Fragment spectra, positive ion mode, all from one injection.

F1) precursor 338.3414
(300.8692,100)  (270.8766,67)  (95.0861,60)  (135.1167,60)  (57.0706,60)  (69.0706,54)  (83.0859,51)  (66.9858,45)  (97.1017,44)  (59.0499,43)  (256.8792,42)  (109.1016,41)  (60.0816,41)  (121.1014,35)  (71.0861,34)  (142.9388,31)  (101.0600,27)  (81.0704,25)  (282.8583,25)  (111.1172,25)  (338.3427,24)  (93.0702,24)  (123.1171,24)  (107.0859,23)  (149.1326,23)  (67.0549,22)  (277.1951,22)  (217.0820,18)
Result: Ion formula C22H44NO+; adduct and structure open. Retention 56.6 min.
Peak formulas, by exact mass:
  338.3427 precursor
  149.1326 C11H17+
  135.1167 C10H15+
  123.1171 C9H15+
  121.1014 C9H13+
  111.1172 C8H15+
  109.1016 C8H13+
  107.0859 C8H11+
  97.1017 C7H13+
  95.0861 C7H11+
  93.0702 C7H9+
  83.0859 C6H11+
  81.0704 C6H9+
  71.0861 C5H11+
  69.0706 C5H9+
  67.0549 C5H7+
  60.0816 C3H10N+
  59.0499 C3H7O+
  57.0706 C4H9+

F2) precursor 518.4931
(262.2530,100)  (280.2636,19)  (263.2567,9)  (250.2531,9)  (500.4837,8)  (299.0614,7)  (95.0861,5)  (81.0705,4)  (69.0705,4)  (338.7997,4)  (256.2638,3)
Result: Tentatively the lipid Cer 34:2;O2 (C34H65NO3, [M+H-H2O]+). Retention 56.6 min.
Peak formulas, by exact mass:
  500.4837 C34H62NO+ loss of H2O
  280.2636 C18H34NO+
  262.2530 C18H32N+
  250.2531 C17H32N+
  95.0861 C7H11+
  81.0705 C6H9+

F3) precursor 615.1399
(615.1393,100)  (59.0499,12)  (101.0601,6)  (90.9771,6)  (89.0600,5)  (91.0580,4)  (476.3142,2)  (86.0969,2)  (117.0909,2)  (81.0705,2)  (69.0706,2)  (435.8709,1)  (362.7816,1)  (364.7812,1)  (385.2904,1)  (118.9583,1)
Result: By mass alone: 117.0909 C6H13O2+, 101.0601 C5H9O2+, 89.0600 C4H9O2+, 86.0969 C5H12N+, 81.0705 C6H9+, 69.0706 C5H9+. Commonly read as 89.0600 (polyethylene glycol unit), 86.0969 (leucine or isoleucine immonium), though other structures fit. No formula scored well. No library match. Retention 56.8 min.

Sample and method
Organism: Vulcanidas insolatus
MS platform: Q Exactive
Preparation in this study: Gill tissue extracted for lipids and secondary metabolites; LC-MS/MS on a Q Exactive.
Sample: material: gill tissue
Title: Bathymodiolus comp
MassIVE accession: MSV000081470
